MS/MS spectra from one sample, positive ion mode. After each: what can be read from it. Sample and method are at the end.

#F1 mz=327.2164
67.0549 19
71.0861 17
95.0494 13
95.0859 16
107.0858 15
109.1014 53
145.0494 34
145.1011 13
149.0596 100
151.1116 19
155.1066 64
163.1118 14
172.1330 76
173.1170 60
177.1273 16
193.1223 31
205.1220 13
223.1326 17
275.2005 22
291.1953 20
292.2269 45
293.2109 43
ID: Tentative composition C18H31O5+. Retention time: 222 s.
Peaks:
  67.0549 C5H7+
  71.0861 C5H11+
  95.0494 C6H7O+
  95.0859 C7H11+
  107.0858 C8H11+
  109.1014 C8H13+
  145.0494 C6H9O4+
  145.1011 C11H13+
  149.0596 C9H9O2+
  151.1116 C10H15O+
  155.1066 C9H15O2+
  163.1118 C11H15O+
  173.1170 C9H17O3+
  177.1273 C12H17O+
  193.1223 C12H17O2+
  223.1326 C13H19O3+
  291.1953 C18H27O3+ (loss of 2 H2O)

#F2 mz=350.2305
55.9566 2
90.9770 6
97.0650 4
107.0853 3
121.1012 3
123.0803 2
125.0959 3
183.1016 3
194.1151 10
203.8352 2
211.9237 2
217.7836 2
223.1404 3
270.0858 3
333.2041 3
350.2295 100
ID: Tentative composition C18H33NNaO4+. A better scan would help confirm this. Retention time: 223 s.
Peaks:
  97.0650 C6H9O+
  107.0853 C8H11+
  121.1012 C9H13+
  123.0803 C8H11O+
  125.0959 C8H13O+
  183.1016 C10H15O3+
  194.1151 C9H17NNaO2+
  333.2041 C18H30NaO4+ (loss of NH3)
  350.2295 precursor

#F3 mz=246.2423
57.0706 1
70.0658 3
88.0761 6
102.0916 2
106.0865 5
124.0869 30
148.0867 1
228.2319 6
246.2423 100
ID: The ion is C14H32NO2+. Retention time: 224 s.

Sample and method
Sample origin: Homo sapiens
Instrument: Q Exactive
Study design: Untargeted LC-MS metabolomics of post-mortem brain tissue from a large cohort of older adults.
Material: brain tissue
Dataset: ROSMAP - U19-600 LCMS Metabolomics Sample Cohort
